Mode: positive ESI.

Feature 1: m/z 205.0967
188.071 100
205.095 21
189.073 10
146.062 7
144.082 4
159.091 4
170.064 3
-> Likely Tryptophan, NC(Cc1c[nH]c2ccccc12)C(=O)O (C11H12N2O2, [M+H]+). A better scan would help confirm this. Observed at 1.1 min.
Peak formulas, by exact mass: 188.071 C11H10NO2+ (loss of NH3) | 205.095 precursor
Candidates for C11H12N2O2 [M+H]+, with the chance of each: Tryptophan, NC(Cc1c[nH]c2ccccc12)C(=O)O, p=72% | something else, p=28%

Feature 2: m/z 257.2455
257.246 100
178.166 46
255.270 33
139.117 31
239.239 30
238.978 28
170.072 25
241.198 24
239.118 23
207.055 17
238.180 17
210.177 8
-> Best ion formula, uncertain: C16H33O2+. A better scan would help confirm this. Much of the strong signal is not assigned to this ion. Observed at 1.1 min.

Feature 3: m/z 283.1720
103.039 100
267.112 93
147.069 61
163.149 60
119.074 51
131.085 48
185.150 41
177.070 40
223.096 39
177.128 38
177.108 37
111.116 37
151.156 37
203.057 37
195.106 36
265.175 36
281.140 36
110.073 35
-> Best ion formula, uncertain: C12H27O7+. A better scan would help confirm this. Observed at 1.9 min.

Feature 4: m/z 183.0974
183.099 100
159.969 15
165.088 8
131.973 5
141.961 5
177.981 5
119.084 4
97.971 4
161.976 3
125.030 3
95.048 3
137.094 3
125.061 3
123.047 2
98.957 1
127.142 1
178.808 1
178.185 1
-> Best ion formula, uncertain: C6H11N6O+. A better scan would help confirm this. Observed at 1.3 min.

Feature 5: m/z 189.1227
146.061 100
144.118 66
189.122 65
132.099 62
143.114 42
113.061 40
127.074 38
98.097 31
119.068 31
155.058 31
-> C8H17N2O3+; most likely C8H16N2O3 as [M+H]+. No structure assigned. Observed at 0.9 min.

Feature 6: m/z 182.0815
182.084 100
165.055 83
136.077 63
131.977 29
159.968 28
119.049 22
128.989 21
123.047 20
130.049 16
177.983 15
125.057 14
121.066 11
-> Mass differences fit NH3 to 165.055, CH2O2 to 136.077. Formula: undetermined. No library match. Observed at 0.8 min.

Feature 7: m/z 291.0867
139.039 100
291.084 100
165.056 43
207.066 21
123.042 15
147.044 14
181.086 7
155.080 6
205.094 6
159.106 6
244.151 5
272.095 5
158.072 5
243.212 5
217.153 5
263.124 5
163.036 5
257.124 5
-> C15H15O6+; most likely C15H14O6 as [M+H]+. No structure assigned. Class: Flavonoids. Observed at 2.0 min.
Peak formulas, by exact mass: 139.039 C7H7O3+ (loss of C8H8O3) | 147.044 C9H7O2+ (loss of C6H8O4) | 207.066 C11H11O4+ (loss of C4H4O2) | 291.084 precursor
Candidates for C15H14O6 [M+H]+, with the chance of each: epicatechin, Oc1cc(O)c2c(c1)OC(c1ccc(O)c(O)c1)C(O)C2, p=25% | 3`,4,4`,5,7-Pentahydroxyflavan, Oc1cc(O)c2c(c1)OC(c1ccc(O)c(O)c1)CC2O, p=4% | Mesquitol, Oc1ccc(C2Oc3c(ccc(O)c3O)CC2O)cc1O, p=4% | something else, p=67%

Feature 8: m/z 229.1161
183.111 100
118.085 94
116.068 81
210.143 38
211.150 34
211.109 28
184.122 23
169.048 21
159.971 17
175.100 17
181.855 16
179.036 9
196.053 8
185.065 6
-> Mass differences fit CH2O2 to 183.111. Small ions: 118.085 C5H12NO2+. Formula: undetermined. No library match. Observed at 1.6 min.

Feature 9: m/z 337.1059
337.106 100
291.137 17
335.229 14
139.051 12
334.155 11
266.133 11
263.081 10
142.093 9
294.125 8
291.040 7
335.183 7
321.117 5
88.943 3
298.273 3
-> Best ion formula, uncertain: C18H18NaO5+. This ion alone may not settle the call. Observed at 0.9 min.

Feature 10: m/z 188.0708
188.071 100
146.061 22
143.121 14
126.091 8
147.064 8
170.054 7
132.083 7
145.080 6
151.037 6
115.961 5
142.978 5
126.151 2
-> The ion is C11H10NO2+. A better scan would help confirm this. Observed at 0.8 min.

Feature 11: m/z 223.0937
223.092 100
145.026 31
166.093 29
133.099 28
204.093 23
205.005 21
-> C10H16NaO4+; most likely C10H16O4 as [M+Na]+. No structure assigned. Observed at 1.2 min.

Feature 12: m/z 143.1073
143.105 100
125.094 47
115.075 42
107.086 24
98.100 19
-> Best ion formula, uncertain: C8H15O2+. A better scan would help confirm this. Observed at 1.1 min.

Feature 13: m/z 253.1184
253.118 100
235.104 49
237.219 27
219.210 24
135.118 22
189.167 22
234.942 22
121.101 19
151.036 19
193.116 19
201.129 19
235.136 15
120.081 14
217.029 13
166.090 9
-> Small ions: 121.101 C9H13+, 120.081 C8H10N+. Possible markers: 120.081 (phenylalanine immonium). Formula: undetermined. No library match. Observed at 1.3 min.

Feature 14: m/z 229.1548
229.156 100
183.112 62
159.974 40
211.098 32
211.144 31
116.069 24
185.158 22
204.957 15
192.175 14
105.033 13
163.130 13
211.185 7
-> The ion is C11H21N2O3+. A better scan would help confirm this. Observed at 1.1 min.

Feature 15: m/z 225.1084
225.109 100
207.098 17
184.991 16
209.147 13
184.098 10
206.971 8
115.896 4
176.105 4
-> Best ion formula, uncertain: C10H18NaO4+. A better scan would help confirm this. Observed at 1.4 min.

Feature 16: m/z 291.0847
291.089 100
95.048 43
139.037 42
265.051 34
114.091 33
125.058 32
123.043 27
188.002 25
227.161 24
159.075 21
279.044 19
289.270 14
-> The ion is C15H15O6+. A better scan would help confirm this. Much of the strong signal is not assigned to this ion. Observed at 1.3 min.

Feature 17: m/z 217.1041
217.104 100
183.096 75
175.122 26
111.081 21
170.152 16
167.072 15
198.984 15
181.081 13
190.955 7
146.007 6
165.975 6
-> Best ion formula, uncertain: C8H18NaO5+. This ion alone may not settle the call. Much of the strong signal is not assigned to this ion. Observed at 1.8 min.

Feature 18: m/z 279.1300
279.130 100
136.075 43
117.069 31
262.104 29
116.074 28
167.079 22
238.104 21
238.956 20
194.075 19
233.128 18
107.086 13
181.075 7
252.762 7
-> Mass differences fit NH3 to 262.104. Small ions: 107.086 C8H11+. Formula candidates: C12H20N2NaO4+ (score 0.40, explains 61%); C9H19N4O6+ (score 0.22, explains 56%). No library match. Observed at 1.4 min.

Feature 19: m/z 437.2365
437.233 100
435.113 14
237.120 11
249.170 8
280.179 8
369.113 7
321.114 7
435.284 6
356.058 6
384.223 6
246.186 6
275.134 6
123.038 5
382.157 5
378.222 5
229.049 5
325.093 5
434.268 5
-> Best ion formula, uncertain: C18H38NaO10+. This ion alone may not settle the call. Observed at 2.0 min.

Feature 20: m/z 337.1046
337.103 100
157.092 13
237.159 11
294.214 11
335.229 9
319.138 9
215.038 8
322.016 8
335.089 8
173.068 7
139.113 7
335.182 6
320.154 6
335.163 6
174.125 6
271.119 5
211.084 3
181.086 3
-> The ion is C18H18NaO5+. This ion alone may not settle the call. Observed at 2.0 min.

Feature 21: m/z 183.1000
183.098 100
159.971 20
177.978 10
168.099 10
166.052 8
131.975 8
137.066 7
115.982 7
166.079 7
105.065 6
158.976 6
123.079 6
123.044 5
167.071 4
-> Mass differences fit C2H4O2 to 123.079. Formula: undetermined. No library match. Observed at 1.1 min.

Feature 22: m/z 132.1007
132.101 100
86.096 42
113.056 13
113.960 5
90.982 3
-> C6H14NO2+; most likely C6H13NO2 as [M+H]+. No structure assigned. Class: Carboxylic acids and derivatives. Observed at 1.4 min.
Peak formulas, by exact mass: 86.096 C5H12N+ (loss of CH2O2) | 132.101 precursor
Candidates for C6H13NO2 [M+H]+, with the chance of each: Isoleucine, CCC(C)C(N)C(=O)O, p=27% | something else, p=73%

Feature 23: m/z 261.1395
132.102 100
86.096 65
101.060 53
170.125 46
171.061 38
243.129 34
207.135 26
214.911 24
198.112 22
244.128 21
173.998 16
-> Mass differences fit H2O to 243.129. Small ions: 86.096 C5H12N+. Possible markers: 86.096 (leucine or isoleucine immonium). Formula: undetermined. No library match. Observed at 1.5 min.

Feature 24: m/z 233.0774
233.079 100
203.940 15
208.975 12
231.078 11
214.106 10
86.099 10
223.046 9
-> Best ion formula, uncertain: C11H14NaO4+. A better scan would help confirm this. Observed at 1.1 min.

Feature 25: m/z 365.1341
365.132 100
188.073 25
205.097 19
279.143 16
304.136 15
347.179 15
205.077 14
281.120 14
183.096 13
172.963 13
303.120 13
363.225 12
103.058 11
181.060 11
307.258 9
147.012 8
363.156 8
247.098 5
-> Best ion formula, uncertain: C20H22NaO5+. This ion alone may not settle the call. Much of the strong signal is not assigned to this ion. Observed at 1.5 min.

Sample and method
Source: Homo sapiens
Instrument: maXis
Preparation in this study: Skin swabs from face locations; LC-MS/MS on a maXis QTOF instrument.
This injection: time: end of washout, week 4; material: facial skin swab; treatment: no cleanser (washout, water only)
Study: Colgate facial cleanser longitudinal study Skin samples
